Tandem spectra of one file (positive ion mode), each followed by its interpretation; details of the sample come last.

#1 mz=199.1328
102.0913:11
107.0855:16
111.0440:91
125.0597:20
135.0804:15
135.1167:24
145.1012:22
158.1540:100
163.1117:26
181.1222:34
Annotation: Losses from the precursor: H2O to 181.1222, 2 H2O to 163.1117, 3 H2O to 145.1012, CH2O2 + H2O to 135.1167. Likely formula C11H18O3 ([M+H]+, ion C11H19O3+). Retention 8.3 min.

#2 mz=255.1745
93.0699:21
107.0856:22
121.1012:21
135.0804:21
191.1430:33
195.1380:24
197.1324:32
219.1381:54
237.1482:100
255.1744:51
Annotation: Composition C18H23O+; not identified further. Possibly formed in the source. Retention 7.4 min.

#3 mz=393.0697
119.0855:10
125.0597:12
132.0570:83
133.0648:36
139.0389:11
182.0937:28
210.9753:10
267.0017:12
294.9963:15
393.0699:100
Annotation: Fragments with one fitting formula: 139.0389 C7H7O3+, 125.0597 C7H9O2+, 119.0855 C9H11+. Ranked ion formulas (unconfirmed): C13H18N2O10P+ (score 0.26, explains 100%); C19H22BrO4+ (score 0.26, explains 100%). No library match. Retention 9.4 min.

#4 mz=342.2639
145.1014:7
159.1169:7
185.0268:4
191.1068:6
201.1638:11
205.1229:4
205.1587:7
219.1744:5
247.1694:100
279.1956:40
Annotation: Likely formula C19H32O4 ([M+NH4]+, ion C19H36NO4+). Retention 9.3 min.

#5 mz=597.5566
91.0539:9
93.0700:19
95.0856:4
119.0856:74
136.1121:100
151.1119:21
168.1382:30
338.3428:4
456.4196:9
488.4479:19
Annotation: Best ion formula, uncertain: C36H73N2O4+. This ion alone may not settle the call. Retention 12.2 min.

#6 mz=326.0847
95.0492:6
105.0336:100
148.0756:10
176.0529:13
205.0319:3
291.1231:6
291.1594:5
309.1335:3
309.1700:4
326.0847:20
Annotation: Fragments with one fitting formula: 95.0492 C6H7O+. Ranked ion formulas (unconfirmed): C18H16NO3S+ (score 0.81, explains 66%); C12H17NNaO8+ (score 0.18, explains 62%). The first would be C18H15NO3S as [M+H]+. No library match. Retention 7.1 min.

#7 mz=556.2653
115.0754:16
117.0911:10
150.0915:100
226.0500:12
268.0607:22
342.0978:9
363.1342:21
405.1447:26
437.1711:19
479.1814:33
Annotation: Fragments with one fitting formula: 150.0915 C9H12NO+, 117.0911 C6H13O2+, 115.0754 C6H11O2+. Ranked ion formulas (unconfirmed): C29H38N3O8+ (score 0.44, explains 89%). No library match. Retention 8.9 min.

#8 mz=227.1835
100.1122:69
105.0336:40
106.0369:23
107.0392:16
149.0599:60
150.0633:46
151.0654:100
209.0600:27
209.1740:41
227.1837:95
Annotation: Losses from the precursor: H2O to 209.1740. Composition C13H24NO2+; not identified further. What was isolated is the M+1 isotope of that ion. Retention 7.6 min.

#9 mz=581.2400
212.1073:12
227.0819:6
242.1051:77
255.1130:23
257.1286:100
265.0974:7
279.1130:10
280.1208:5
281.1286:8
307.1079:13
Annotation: Ranked ion formulas (unconfirmed): C33H33N4O6+ (score 0.36, explains 95%). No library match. Retention 7.3 min.

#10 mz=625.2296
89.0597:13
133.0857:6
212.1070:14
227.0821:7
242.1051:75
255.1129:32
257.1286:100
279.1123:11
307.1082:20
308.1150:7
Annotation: Fragments with one fitting formula: 133.0857 C6H13O3+, 89.0597 C4H9O2+. Ranked ion formulas (unconfirmed): C21H41N2O19+ (score 0.20, explains 97%). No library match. Retention 7.3 min.

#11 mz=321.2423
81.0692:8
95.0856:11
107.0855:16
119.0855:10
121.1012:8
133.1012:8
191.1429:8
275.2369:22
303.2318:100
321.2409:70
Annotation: Losses from the precursor: H2O to 303.2318, CH2O2 to 275.2369. [M+H]+ of C20H32O3; a weak lead is 12,15-Epoxy-13,14-dimethyloctadeca-12,14,16-trienoic acid, CC=Cc1oc(CCCCCCCCCCC(=O)O)c(C)c1C or something close to it. Retention 9.4 min.
Chance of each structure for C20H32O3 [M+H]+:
  12,15-Epoxy-13,14-dimethyloctadeca-12,14,16-trienoic acid, CC=Cc1oc(CCCCCCCCCCC(=O)O)c(C)c1C, p=56%
  6-Oxocativic acid, CC1=CC(=O)C2C(C)(C)CCCC2(C)C1CCC(C)CC(=O)O, p=6%
  not listed, p=38%

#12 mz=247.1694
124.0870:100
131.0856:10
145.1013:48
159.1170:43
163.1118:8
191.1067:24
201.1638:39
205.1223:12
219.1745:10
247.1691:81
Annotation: Losses from the precursor: C3H6 to 205.1223, CH2O2 to 201.1638, C4H8 to 191.1067. Composition C16H23O2+; not identified further. Retention 10.4 min.

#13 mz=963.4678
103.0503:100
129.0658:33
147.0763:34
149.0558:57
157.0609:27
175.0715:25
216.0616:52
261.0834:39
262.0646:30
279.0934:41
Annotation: Fragments with one fitting formula: 147.0763 C5H11N2O3+, 129.0658 C5H9N2O2+, 103.0503 C3H7N2O2+. No confident formula. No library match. Retention 7.9 min.

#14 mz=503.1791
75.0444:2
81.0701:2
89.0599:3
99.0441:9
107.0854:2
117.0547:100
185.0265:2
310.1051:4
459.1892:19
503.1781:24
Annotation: Losses from the precursor: CO2 to 459.1892. Likely formula C26H28N2O7 ([M+Na]+, ion C26H28N2NaO7+). This ion alone may not settle the call. Retention 8.3 min.

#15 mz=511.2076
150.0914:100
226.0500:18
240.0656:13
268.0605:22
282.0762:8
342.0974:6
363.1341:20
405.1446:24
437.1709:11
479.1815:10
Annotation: Likely formula C27H30N2O8 ([M+H]+, ion C27H31N2O8+). Retention 9.0 min.

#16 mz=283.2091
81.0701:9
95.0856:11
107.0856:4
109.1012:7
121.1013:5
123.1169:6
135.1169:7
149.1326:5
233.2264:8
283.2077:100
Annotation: Best ion formula, uncertain: C17H31OS+. Retention 10.8 min.

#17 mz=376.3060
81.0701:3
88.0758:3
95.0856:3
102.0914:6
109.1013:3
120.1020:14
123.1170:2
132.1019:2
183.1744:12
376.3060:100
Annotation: Likely formula C20H42NO5 ([M]+, ion C20H42NO5+). Retention 7.6 min.

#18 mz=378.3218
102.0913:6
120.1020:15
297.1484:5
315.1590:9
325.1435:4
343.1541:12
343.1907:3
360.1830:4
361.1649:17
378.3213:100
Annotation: Fragments with one fitting formula: 120.1020 C5H14NO2+, 102.0913 C5H12NO+. No confident formula. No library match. Retention 6.5 min.

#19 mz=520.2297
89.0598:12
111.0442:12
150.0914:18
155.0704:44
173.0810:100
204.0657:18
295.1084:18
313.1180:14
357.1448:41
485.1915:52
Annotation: Fragments with one fitting formula: 173.0810 C8H13O4+, 155.0704 C8H11O3+, 150.0914 C9H12NO+. Ranked ion formulas (unconfirmed): C26H38N3O4S2+ (score 0.25, explains 94%). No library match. Retention 7.9 min.

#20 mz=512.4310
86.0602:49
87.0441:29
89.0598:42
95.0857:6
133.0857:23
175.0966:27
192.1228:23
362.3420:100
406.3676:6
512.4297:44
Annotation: Best ion formula, uncertain: C30H58NO5+. Retention 12.2 min.

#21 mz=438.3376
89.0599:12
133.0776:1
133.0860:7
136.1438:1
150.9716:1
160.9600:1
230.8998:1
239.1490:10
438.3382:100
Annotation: Fragments with one fitting formula: 133.0860 C6H13O3+, 89.0599 C4H9O2+. Possible markers: 133.0860 (polyethylene glycol unit), 89.0599 (polyethylene glycol unit). No confident formula. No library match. Retention 11.9 min.

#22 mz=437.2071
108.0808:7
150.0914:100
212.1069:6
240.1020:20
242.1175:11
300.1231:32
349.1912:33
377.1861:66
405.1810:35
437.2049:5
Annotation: Losses from the precursor: CH4O to 405.1810, C2H4O2 to 377.1861. Likely formula C25H28N2O5 ([M+H]+, ion C25H29N2O5+). Retention 8.8 min.

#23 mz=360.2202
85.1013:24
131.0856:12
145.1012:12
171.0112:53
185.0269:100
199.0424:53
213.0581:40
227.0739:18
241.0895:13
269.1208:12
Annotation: Likely formula C18H30O4S ([M+NH4]+, ion C18H34NO4S+). Retention 8.9 min.

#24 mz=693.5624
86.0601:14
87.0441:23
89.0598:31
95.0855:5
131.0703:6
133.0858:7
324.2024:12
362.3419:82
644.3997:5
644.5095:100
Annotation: Fragments with one fitting formula: 89.0598 C4H9O2+, 87.0441 C4H7O2+, 86.0601 C4H8NO+. Possible markers: 89.0598 (polyethylene glycol unit). Ranked ion formulas (unconfirmed): C37H77N2O9+ (score 0.20, explains 84%). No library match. Retention 12.2 min.

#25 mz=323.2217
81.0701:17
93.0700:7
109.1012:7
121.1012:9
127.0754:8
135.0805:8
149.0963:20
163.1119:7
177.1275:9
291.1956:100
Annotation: Losses from the precursor: CH4O to 291.1956. Tentatively the lipid FA 18:4;O2 methyl ester (C19H30O4, [M+H]+). Retention 10.3 min.

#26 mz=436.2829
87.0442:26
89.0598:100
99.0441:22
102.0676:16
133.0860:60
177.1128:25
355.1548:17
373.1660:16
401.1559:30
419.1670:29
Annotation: Fragments with one fitting formula: 133.0860 C6H13O3+, 89.0598 C4H9O2+, 87.0442 C4H7O2+. Possible markers: 133.0860 (polyethylene glycol unit), 89.0598 (polyethylene glycol unit). Ranked ion formulas (unconfirmed): C21H43NO6P+ (score 0.14, explains 46%). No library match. Retention 6.1 min.

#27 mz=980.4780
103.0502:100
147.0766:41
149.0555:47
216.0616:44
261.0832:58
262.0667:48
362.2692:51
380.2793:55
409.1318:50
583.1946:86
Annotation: Fragments with one fitting formula: 147.0766 C5H11N2O3+, 103.0502 C3H7N2O2+. No confident formula. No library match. Retention 8.2 min.

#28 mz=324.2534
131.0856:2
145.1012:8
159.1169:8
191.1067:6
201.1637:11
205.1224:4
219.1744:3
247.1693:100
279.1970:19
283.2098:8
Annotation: Likely formula C19H30O3 ([M+NH4]+, ion C19H34NO3+). Retention 10.4 min.

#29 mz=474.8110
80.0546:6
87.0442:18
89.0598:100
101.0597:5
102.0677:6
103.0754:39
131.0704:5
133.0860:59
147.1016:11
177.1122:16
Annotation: Fragments with one fitting formula: 133.0860 C6H13O3+, 103.0754 C5H11O2+, 89.0598 C4H9O2+. Possible markers: 133.0860 (polyethylene glycol unit), 89.0598 (polyethylene glycol unit). No confident formula. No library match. Retention 5.9 min.

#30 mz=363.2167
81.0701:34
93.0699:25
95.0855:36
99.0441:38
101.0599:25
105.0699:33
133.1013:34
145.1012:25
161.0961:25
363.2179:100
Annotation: Likely formula C21H30O5 ([M+H]+, ion C21H31O5+). A better scan would help confirm this. Retention 9.2 min.

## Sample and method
Source given for the study: environmental samples
MS platform: Q Exactive
Study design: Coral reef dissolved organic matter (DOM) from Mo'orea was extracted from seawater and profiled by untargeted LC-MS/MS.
Method: Q Exactive LC-MS/MS, PPL extract
Material: seawater DOM (PPL extract)
Setting: coral reef, Mo'orea
Dataset: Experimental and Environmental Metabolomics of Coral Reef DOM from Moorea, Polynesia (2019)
